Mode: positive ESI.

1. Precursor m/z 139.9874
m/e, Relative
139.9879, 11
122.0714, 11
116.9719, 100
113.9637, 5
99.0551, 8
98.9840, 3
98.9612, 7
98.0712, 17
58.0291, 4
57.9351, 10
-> Reads as inorganic or metal-containing ion. This scan alone may not settle the call. RT 8.0 min.

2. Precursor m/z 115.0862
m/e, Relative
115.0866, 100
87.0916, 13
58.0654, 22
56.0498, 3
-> C5H11N2O+; most likely C5H10N2O as [M+H]+. No structure assigned. RT 8.1 min.
Structure candidates for C5H10N2O [M+H]+, most likely first: 0.34 1,3-Dimethyl-2-imidazolidinone, CN1CCN(C)C1=O; 0.07 1-methylpiperazin-2-one, CN1CCNCC1=O; 0.59 not listed
Assigned peaks: 56.0498 = C3H6N+ loss of C2H5NO; 58.0654 = C3H8N+ loss of C2H3NO; 87.0916 = C4H11N2+ loss of CO; 115.0866 = C5H11N2O+ (precursor)

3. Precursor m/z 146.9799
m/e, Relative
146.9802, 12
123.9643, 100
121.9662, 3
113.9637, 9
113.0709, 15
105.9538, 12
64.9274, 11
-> Reads as inorganic or metal-containing ion. RT 8.0 min.

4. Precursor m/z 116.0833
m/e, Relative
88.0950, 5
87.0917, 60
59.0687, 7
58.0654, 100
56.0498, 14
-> By mass alone: 58.0654 C3H8N+, 56.0498 C3H6N+. No confident formula. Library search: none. RT 8.1 min.

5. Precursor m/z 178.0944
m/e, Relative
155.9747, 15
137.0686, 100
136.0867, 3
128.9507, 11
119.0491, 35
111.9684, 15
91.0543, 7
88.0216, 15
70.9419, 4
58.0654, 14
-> By mass alone: 58.0654 C3H8N+. No confident formula. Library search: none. RT 8.1 min.

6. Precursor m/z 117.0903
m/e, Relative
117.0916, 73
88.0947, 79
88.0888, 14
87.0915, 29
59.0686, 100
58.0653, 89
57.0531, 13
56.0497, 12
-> Ion formula probably C6H13O2+. Possibly formed in the source. RT 8.1 min.

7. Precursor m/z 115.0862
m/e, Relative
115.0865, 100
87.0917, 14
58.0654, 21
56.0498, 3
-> C5H11N2O+; most likely C5H10N2O as [M+H]+. No structure assigned. RT 8.0 min.
Structure candidates for C5H10N2O [M+H]+, most likely first: 0.34 1,3-Dimethyl-2-imidazolidinone, CN1CCN(C)C1=O; 0.07 1-methylpiperazin-2-one, CN1CCNCC1=O; 0.59 not listed
Assigned peaks: 56.0498 = C3H6N+ loss of C2H5NO; 58.0654 = C3H8N+ loss of C2H3NO; 87.0917 = C4H11N2+ loss of CO; 115.0865 = C5H11N2O+ (precursor)

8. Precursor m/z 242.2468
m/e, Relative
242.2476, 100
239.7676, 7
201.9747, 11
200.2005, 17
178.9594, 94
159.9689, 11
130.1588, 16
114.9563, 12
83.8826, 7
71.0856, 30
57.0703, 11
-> C15H32NO+; most likely C15H31NO as [M+H]+. No structure assigned. RT 8.0 min.

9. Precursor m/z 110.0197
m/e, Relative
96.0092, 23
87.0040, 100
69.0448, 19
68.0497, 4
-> Probably not a sample metabolite as such: magnesium adduct ion, MgC2H4N3O+. This scan alone may not settle the call. RT 8.1 min.

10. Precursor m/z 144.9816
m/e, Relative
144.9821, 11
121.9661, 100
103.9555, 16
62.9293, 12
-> Reads as inorganic or metal-containing ion. RT 8.1 min.

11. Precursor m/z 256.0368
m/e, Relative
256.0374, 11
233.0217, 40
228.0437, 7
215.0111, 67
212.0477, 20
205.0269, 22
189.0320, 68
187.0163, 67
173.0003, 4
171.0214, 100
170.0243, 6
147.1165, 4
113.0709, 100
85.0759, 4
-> Losses from the precursor: CO2 to 212.0477. By mass alone: 113.0709 C5H9N2O+. No confident formula. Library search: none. RT 8.0 min.

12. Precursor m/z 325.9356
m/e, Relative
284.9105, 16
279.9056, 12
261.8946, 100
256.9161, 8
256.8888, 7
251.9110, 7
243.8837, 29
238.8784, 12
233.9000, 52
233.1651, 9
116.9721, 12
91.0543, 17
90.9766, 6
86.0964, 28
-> Reads as inorganic or metal-containing ion. RT 8.1 min.

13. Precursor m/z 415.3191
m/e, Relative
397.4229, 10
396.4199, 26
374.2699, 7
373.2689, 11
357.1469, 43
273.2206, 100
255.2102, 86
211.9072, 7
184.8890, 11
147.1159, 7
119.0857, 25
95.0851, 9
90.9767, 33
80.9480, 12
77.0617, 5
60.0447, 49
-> C27H43O3+; most likely C27H42O3 as [M+H]+. No structure assigned. RT 8.0 min.
Structure candidates for C27H42O3 [M+H]+, most likely first: 0.07 C=C1CCC2(OC1)OC1CC3C4CCC5CC(O)CCC5(C)C4CCC3(C)C1C2C; 0.04 CC1COC23OC4CC5C6CCC7CC(O)CCC7(C)C6CCC5(C)C4C2(C)C3C1; 0.89 not listed
Assigned peaks: 95.0851 = C7H11+; 119.0857 = C9H11+; 147.1159 = C11H15+; 255.2102 = C19H27+ loss of C8H16O3; 273.2206 = C19H29O+ loss of C8H14O2

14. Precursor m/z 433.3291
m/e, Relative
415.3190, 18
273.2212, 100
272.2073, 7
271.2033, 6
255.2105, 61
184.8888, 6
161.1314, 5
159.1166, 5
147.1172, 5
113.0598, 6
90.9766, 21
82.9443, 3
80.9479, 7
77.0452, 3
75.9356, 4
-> Tentatively Barbourgenin, CC1C2C(CC3C4CCC5CC(O)CCC5(C)C4CCC32C)OC12CCC(CO)CO2 or a related isomer (C27H44O4, [M+H]+). RT 8.1 min.
Structure candidates for C27H44O4 [M+H]+, most likely first: 0.05 Barbourgenin, CC1C2C(CC3C4CCC5CC(O)CCC5(C)C4CCC32C)OC12CCC(CO)CO2; 0.05 CC1C2C(CC3C4CCC5CC(O)CCC5(C)C4CCC32C)OC12CCC(C)(O)CO2; 0.04 CC1COC2(OC3CC4C5CCC6CC(O)CCC6(C)C5CCC4(C)C3C2C)C(O)C1; 0.03 CC1COC(C2(O)OC3CC4C5CCC6CC(O)CCC6(C)C5CCC4(C)C3C2C)C1; 0.83 not listed
Assigned peaks: 113.0598 = C6H9O2+; 147.1172 = C11H15+; 159.1166 = C12H15+; 255.2105 = C19H27+ loss of C8H18O4; 273.2212 = C19H29O+ loss of C8H16O3

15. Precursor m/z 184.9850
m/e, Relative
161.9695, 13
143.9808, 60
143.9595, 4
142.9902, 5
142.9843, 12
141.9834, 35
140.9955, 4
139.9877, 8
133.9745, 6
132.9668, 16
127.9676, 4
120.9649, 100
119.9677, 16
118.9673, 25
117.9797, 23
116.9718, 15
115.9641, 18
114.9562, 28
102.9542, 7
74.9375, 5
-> Reads as inorganic or metal-containing ion. RT 8.0 min.

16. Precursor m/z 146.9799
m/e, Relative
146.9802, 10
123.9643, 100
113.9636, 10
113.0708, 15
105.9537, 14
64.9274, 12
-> Reads as inorganic or metal-containing ion. RT 8.1 min.

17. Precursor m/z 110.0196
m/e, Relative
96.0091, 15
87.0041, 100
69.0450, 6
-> Probably not a sample metabolite as such: magnesium adduct ion, MgC2H4N3O+. This scan alone may not settle the call. RT 8.0 min.

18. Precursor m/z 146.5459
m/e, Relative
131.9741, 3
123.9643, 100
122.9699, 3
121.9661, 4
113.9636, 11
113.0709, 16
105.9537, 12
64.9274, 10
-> Reads as inorganic or metal-containing ion. RT 8.1 min.

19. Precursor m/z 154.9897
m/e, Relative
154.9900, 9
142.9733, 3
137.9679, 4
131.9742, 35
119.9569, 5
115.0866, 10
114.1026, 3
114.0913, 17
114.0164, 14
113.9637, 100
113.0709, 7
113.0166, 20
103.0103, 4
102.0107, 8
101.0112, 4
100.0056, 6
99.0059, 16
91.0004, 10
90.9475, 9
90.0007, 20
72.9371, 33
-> Probably not a sample metabolite as such: iron adduct ion, FeC4H7N2O+. RT 8.0 min.

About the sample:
Source: Ceratotherium simum
Acquired on: Q Exactive
Preparation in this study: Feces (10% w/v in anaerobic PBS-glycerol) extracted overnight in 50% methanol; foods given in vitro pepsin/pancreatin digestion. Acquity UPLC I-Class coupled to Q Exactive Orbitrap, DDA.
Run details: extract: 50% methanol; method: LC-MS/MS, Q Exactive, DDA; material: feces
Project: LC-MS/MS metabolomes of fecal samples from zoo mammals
Keywords: Feces
